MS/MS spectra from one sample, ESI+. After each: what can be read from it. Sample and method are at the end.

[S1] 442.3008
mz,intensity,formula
175.134,5,C9H19O3+
117.091,20,C6H13O2+
117.055,38,C5H9O3+
101.060,100,C5H9O2+
What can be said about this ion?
Ion C20H44NO9+, likely [M+NH4]+ of C20H40O9; structure open. (p = 0.83). Observed at 6.7 min.

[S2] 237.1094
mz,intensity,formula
237.110,100,C11H18NaO4+ (precursor)
219.137,16,
219.102,8,
191.143,11,
191.106,8,
177.127,21,
177.091,8,C11H13O2+ loss of H5NaO2
173.132,9,
159.117,6,
145.101,6,C11H13+ loss of H5NaO4
131.086,7,C10H11+
121.101,6,C9H13+
109.065,6,C7H9O+
107.086,7,C8H11+
What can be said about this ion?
Best ion formula, uncertain: C11H18NaO4+. A better scan would help confirm this. (p = 0.81). Observed at 5.9 min.

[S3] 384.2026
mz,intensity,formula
384.204,100,C19H30NO7+ (precursor)
367.176,1,C19H27O7+ loss of NH3
349.165,3,C19H25O6+ loss of H2O + NH3
349.128,2,
321.169,1,
321.134,2,C17H21O6+ loss of C2H9NO
303.158,1,
303.123,1,C17H19O5+ loss of C2H11NO2
289.142,1,
285.150,2,
219.102,1,C13H15O3+
133.086,5,
89.060,10,C4H9O2+
87.045,3,C4H7O2+
What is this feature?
Best ion formula, uncertain: C19H30NO7+. A better scan would help confirm this. (p = 0.69). Observed at 5.0 min.

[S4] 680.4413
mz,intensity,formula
680.443,7,C30H66NO15+ (precursor)
635.387,5,C28H59O15+ loss of C2H7N
177.112,17,C8H17O4+
133.086,68,
131.071,5,C6H11O3+
89.060,100,C4H9O2+
87.045,15,C4H7O2+
Annotation?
[M+NH4]+ of C30H62O15; a weak lead is OCCOCCOCCOCCOCCOCCOCCCCOCCOCCOCCOCCOCCOCCOCCO or something close to it. (p = 0.52). Observed at 4.7 min.
Ranked candidates for C30H62O15 [M+NH4]+: CCOCCOCCOCCOCCOCCOCCOCCOCCOCCOCCOCCOCCOCCOCCO, p=30%; OCCOCCOCCOCCOCCOCCOCCCCOCCOCCOCCOCCOCCOCCOCCO, p=17%; something else, p=53%

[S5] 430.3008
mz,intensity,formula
413.273,8,
355.232,6,C16H35O8+ loss of C3H9NO
297.190,11,
239.149,38,C10H23O6+
177.112,10,C8H17O4+
175.133,7,C9H19O3+
151.097,4,C6H15O4+
133.086,90,
117.091,25,C6H13O2+
103.076,5,C5H11O2+
89.060,100,C4H9O2+
87.044,11,C4H7O2+
Best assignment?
Ion C19H44NO9+, likely [M+NH4]+ of C19H40O9; structure open. (p = 0.75). Observed at 4.9 min.

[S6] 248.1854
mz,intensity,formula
248.186,17,C12H26NO4+ (precursor)
230.174,9,
127.112,4,C8H15O+
122.082,13,C4H12NO3+
104.071,100,C4H10NO2+
86.061,13,C4H8NO+
What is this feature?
[M+H]+ of C12H25NO4; a weak lead is N-[1,3-dihydroxy-2-(hydroxymethyl)propan-2-yl]octanamide, CCCCCCCC(=O)NC(CO)(CO)CO or something close to it. Likely class: Fatty Acyls. (p = 0.51). Observed at 5.8 min.
Ranked candidates for C12H25NO4 [M+H]+: N-[1,3-dihydroxy-2-(hydroxymethyl)propan-2-yl]octanamide, CCCCCCCC(=O)NC(CO)(CO)CO, p=38%; something else, p=62%

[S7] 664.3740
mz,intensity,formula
387.165,5,
276.897,5,
163.097,7,C7H15O4+
147.065,10,C6H11O4+
133.086,9,
131.070,10,C6H11O3+
103.076,4,C5H11O2+
103.039,88,C4H7O3+
91.066,5,
89.060,23,C4H9O2+
87.045,100,C4H7O2+
75.091,4,
Annotation?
Ion C28H58NO16+, likely [M+NH4]+ of C28H54O16; structure open. A better scan would help confirm this. (p = 0.89). Observed at 4.6 min.
Ranked candidates for C28H54O16 [M+NH4]+: COC(=O)CCOCCOCCOCCOCCOCCOCCOCCOCCOCCOCCOCCOCC(=O)O, p=19%; CC(=O)OCCOCCOCCOCCOCCOCCOCCOCCOCCOCCOCCOCCOCC(=O)O, p=9%; COC(=O)COCCOCCOCCOCCOCCOCCOCCOCCOCCOCCOCCOCC(=O)OC, p=7%; something else, p=65%

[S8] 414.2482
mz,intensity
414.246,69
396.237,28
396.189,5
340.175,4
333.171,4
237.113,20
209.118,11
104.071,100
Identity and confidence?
Formula candidates: C21H36NO7+, score 0.90. If right, neutral C21H35NO7, [M+H]+. Assuming C21H36NO7+: peaks explained: 340.175 C17H26NO6+, 333.171 C19H25O5+, 237.113 C13H17O4+, 209.118 C12H17O3+, 104.071 C4H10NO2+. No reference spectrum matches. Observed at 6.9 min.

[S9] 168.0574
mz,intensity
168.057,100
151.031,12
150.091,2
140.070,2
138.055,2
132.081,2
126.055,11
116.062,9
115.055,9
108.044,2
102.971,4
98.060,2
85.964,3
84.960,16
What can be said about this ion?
Ion formula C9H11ClN+; adduct and structure open. Possibly formed in the source. Observed at 5.3 min.

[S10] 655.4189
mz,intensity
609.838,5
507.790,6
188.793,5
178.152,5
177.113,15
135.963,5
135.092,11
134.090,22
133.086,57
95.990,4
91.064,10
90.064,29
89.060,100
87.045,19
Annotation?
By mass alone: 135.092 C8H11N2+, 89.060 C4H9O2+, 87.045 C4H7O2+. Formula candidates: C39H59O8+, score 0.31. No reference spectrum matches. Observed at 4.8 min.

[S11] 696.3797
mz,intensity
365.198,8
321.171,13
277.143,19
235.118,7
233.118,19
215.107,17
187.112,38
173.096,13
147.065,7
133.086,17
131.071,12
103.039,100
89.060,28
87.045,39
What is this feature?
Formula candidates: C32H58NO15+, score 0.82. If right, neutral C32H54O15, [M+NH4]+. Assuming C32H58NO15+: fragments: 365.198 C20H29O6+, 321.171 C18H25O5+, 277.143 C16H21O4+, 235.118 C10H19O6+, 233.118 C14H17O3+, 215.107 C14H15O2+, 187.112 C13H15O+, 173.096 C12H13O+, 147.065 C6H11O4+, 131.071 C6H11O3+, 103.039 C4H7O3+, 89.060 C4H9O2+, 87.045 C4H7O2+. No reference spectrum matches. Observed at 6.6 min.

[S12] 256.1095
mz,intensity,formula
238.099,100,C13H17ClNO+ loss of H2O
167.050,10,C9H10ClN+•
166.042,8,C9H9ClN+ loss of C4H10O2
139.031,8,C8H8Cl+
131.073,6,
Best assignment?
Likely Radafaxine, CC1NC(C)(C)COC1(O)c1cccc(Cl)c1 (C13H18ClNO2, [M+H]+). Likely class: Organooxygen compounds. (p = 0.80). Observed at 4.5 min.
Ranked candidates for C13H18ClNO2 [M+H]+: Radafaxine, CC1NC(C)(C)COC1(O)c1cccc(Cl)c1, p=80%; hydroxybupropion, CC(NC(C)(C)CO)C(=O)c1cccc(Cl)c1, p=12%; something else, p=8%

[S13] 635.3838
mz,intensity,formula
177.113,11,C8H17O4+ (*CCOCCOCCOCCO)
133.086,55,
131.071,5,C6H11O3+
103.039,6,C4H7O3+
89.060,100,C4H9O2+ (*CCOCCO)
87.045,18,C4H7O2+
Which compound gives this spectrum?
Likely HO-PEG14-OH, OCCOCCOCCOCCOCCOCCOCCOCCOCCOCCOCCOCCOCCOCCO (C28H58O15, [M+H]+). (p = 0.83). Observed at 4.7 min.
Ranked candidates for C28H58O15 [M+H]+: HO-PEG14-OH, OCCOCCOCCOCCOCCOCCOCCOCCOCCOCCOCCOCCOCCOCCO, p=83%; something else, p=17%

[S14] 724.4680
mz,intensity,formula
724.469,8,C32H70NO16+ (precursor)
177.112,16,C8H17O4+
133.086,73,
131.071,5,C6H11O3+
107.070,4,C4H11O3+
89.060,100,C4H9O2+
87.045,18,C4H7O2+
What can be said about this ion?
Best ion formula, uncertain: C32H70NO16+. (p = 0.59). Observed at 4.9 min.
Ranked candidates for C32H66O16 [M+NH4]+: OCCOCCOCCOCCOCCOCCOCCOCCCCOCCOCCOCCOCCOCCOCCOCCO (in silico), p=11%; CCOCCOCCOCCOCCOCCOCCOCCOCCOCCOCCOCCOCCOCCOCCOCCO, p=4%; something else, p=85%

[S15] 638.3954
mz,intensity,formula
314.995,8,
198.062,7,C5H12NO7+
192.195,6,
133.086,53,
131.070,14,C6H11O3+
113.060,24,C6H9O2+
90.063,8,
89.060,85,C4H9O2+
87.045,100,C4H7O2+
78.100,5,
Annotation?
Best ion formula, uncertain: C27H60NO15+. (p = 0.72). Observed at 4.7 min.

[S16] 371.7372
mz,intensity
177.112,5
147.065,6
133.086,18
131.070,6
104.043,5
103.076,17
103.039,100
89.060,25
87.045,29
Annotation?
By mass alone: 131.070 C6H11O3+, 103.076 C5H11O2+, 103.039 C4H7O3+, 89.060 C4H9O2+, 87.045 C4H7O2+. No confident formula. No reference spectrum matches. Observed at 5.0 min.

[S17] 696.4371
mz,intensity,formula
177.112,5,C8H17O4+
157.086,5,C8H13O3+
133.086,28,
131.070,11,C6H11O3+
117.091,6,C6H13O2+
113.060,35,C6H9O2+
95.050,5,C6H7O+
89.060,48,C4H9O2+
87.045,100,C4H7O2+
What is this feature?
Tentatively HO-PEG15-OH, OCCOCCOCCOCCOCCOCCOCCOCCOCCOCCOCCOCCOCCOCCOCCO (C30H62O16, [M+NH4]+). (p = 0.54). Observed at 5.5 min.
Ranked candidates for C30H62O16 [M+NH4]+: HO-PEG15-OH, OCCOCCOCCOCCOCCOCCOCCOCCOCCOCCOCCOCCOCCOCCOCCO, p=54%; COC(COCCOCCOCCOCCOCCOCCOCCOCCOCCOCCOCCOCCOCCO)OC (in silico), p=3%; something else, p=43%

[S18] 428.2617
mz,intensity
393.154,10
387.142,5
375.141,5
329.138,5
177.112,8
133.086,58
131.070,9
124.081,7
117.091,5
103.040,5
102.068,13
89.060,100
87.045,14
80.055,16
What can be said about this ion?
By mass alone: 131.070 C6H11O3+, 103.040 C4H7O3+, 89.060 C4H9O2+, 87.045 C4H7O2+. Formula candidates: C20H39NNaO7+, score 0.12. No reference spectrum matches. Observed at 5.3 min.

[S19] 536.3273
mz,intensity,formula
451.253,11,
177.112,9,C8H17O4+
143.070,6,C7H11O3+
133.086,31,
131.071,9,C6H11O3+
129.054,4,C6H9O3+
125.060,9,C7H9O2+
113.060,9,C6H9O2+
103.076,11,C5H11O2+
99.045,8,C5H7O2+
95.049,4,C6H7O+
89.060,50,C4H9O2+
87.045,100,C4H7O2+
What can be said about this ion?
Ion C22H50NO13+, likely [M+NH4]+ of C22H46O13; structure open. (p = 0.81). Observed at 4.6 min.

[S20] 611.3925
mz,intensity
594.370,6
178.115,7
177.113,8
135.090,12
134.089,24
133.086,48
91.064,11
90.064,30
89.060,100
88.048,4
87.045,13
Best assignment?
By mass alone: 89.060 C4H9O2+, 87.045 C4H7O2+. No confident formula. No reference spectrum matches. Observed at 4.6 min.

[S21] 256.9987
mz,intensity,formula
256.999,100,C9H7Cl2N4O+ (precursor)
229.004,31,C8H7Cl2N4+ loss of CO
211.978,2,C8H4Cl2N3+ loss of CH3NO
193.122,4,
186.982,6,C7H5Cl2N2+ loss of C2H2N2O
175.112,2,
173.988,2,C7H6Cl2N+ loss of C2HN3O
166.029,3,
151.112,2,
133.101,2,
113.060,4,
111.081,3,
111.045,2,
101.060,2,
Identity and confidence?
Ion C9H7Cl2N4O+, likely [M+H]+ of C9H6Cl2N4O; structure open. (p = 0.75). Observed at 5.1 min.
Ranked candidates for C9H6Cl2N4O [M+H]+: 3-amino-6-(2,3-dichlorophenyl)-4H-1,2,4-triazin-5-one, Nc1nnc(-c2cccc(Cl)c2Cl)c(=O)[nH]1, p=38%; something else, p=62%

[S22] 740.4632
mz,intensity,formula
313.164,5,
177.112,8,C8H17O4+
175.098,5,C8H15O4+
157.086,4,C8H13O3+
133.086,36,
131.070,11,C6H11O3+
117.092,5,C6H13O2+
113.060,42,C6H9O2+
95.050,6,C6H7O+
89.060,67,C4H9O2+
87.045,100,C4H7O2+
What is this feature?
Tentatively HO-PEG16-OH, OCCOCCOCCOCCOCCOCCOCCOCCOCCOCCOCCOCCOCCOCCOCCOCCO (C32H66O17, [M+NH4]+). Likely class: Organooxygen compounds. (p = 0.60). Observed at 5.6 min.
Ranked candidates for C32H66O17 [M+NH4]+: HO-PEG16-OH, OCCOCCOCCOCCOCCOCCOCCOCCOCCOCCOCCOCCOCCOCCOCCOCCO, p=60%; CCOC(O)COCCOCCOCCOCCOCCOCCOCCOCCOCCOCCOCCOCCOCCOCCO, p=5%; something else, p=35%

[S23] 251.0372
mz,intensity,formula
251.037,72,C12H11O4S+ (precursor)
233.117,5,
205.122,4,
156.995,100,C6H5O3S+ loss of C6H6O
121.040,19,
111.044,27,C6H7O2+
109.029,23,C6H5O2+
89.060,7,
What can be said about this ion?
[M+H]+ of C12H10O4S; probably Bisphenol S, O=S(=O)(c1ccc(O)cc1)c1ccc(O)cc1 or a near isomer. Likely class: Benzene and substituted derivatives. (p = 0.78). Observed at 5.6 min.
Ranked candidates for C12H10O4S [M+H]+: Bisphenol S, O=S(=O)(c1ccc(O)cc1)c1ccc(O)cc1, p=49%; something else, p=51%

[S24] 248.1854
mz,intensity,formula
248.185,17,C12H26NO4+ (precursor)
230.175,86,C12H24NO3+ loss of H2O
127.112,5,C8H15O+
122.081,55,C4H12NO3+
104.071,100,C4H10NO2+
86.061,15,C4H8NO+
What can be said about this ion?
[M+H]+ of C12H25NO4; a weak lead is N-[1,3-dihydroxy-2-(hydroxymethyl)propan-2-yl]octanamide, CCCCCCCC(=O)NC(CO)(CO)CO or something close to it. (p = 0.51). Observed at 6.3 min.
Ranked candidates for C12H25NO4 [M+H]+: N-[1,3-dihydroxy-2-(hydroxymethyl)propan-2-yl]octanamide, CCCCCCCC(=O)NC(CO)(CO)CO, p=39%; something else, p=61%

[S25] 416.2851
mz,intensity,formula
399.258,6,
313.239,4,
283.175,6,
177.112,23,C8H17O4+
133.086,55,
131.071,4,C6H11O3+
89.060,100,C4H9O2+
87.045,13,C4H7O2+
Identity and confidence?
Ion C18H42NO9+, likely [M+NH4]+ of C18H38O9; structure open. (p = 0.79). Observed at 4.5 min.
Ranked candidates for C18H38O9 [M+NH4]+: 3,6,9,12,15,18,21,24-octaoxahexacosan-1-ol, CCOCCOCCOCCOCCOCCOCCOCCOCCO, p=41%; something else, p=59%

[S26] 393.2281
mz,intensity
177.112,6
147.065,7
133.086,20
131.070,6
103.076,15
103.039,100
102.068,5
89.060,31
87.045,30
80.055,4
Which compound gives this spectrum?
By mass alone: 131.070 C6H11O3+, 103.076 C5H11O2+, 103.039 C4H7O3+, 89.060 C4H9O2+, 87.045 C4H7O2+. No confident formula. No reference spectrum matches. Observed at 5.1 min.

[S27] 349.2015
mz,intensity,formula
177.112,13,
134.089,4,
133.086,54,
131.070,4,C6H11O3+
124.081,7,
103.076,9,C5H11O2+
103.039,53,C4H7O3+
102.068,13,
90.064,5,
89.060,100,
87.045,24,C4H7O2+
80.055,14,
What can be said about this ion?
Best ion formula, uncertain: C20H29O5+. (p = 0.75). Observed at 4.9 min.

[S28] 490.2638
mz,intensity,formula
455.227,27,C23H35O9+ loss of H2O + NH3
409.222,42,C22H33O7+ loss of CH7NO3
335.185,16,
323.185,42,C18H27O5+
265.143,15,C15H21O4+
247.133,26,C15H19O3+
203.107,26,C13H15O2+
175.112,23,C12H15O+
161.096,100,C11H13O+
147.044,21,C9H7O2+
131.070,46,C6H11O3+
121.065,14,C8H9O+
103.039,96,C4H7O3+
87.045,58,C4H7O2+
What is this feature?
Ion C23H40NO10+, likely [M+NH4]+ of C23H36O10; structure open. (p = 0.79). Observed at 7.0 min.

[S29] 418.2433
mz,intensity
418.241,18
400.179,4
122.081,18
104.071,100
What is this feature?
By mass alone: 122.081 C4H12NO3+, 104.071 C4H10NO2+. Formula candidates: C20H36NO8+, score 0.68. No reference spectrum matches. Observed at 5.8 min.

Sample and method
Source given for the study: environmental samples
Mass spectrometer: Q Exactive
Study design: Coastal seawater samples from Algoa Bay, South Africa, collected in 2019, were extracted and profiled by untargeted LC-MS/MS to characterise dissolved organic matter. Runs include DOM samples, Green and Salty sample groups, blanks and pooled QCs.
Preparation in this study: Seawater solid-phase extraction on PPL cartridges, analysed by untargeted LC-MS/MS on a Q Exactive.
Material: coastal sea water DOM
Extract: PPL solid-phase extraction
Project: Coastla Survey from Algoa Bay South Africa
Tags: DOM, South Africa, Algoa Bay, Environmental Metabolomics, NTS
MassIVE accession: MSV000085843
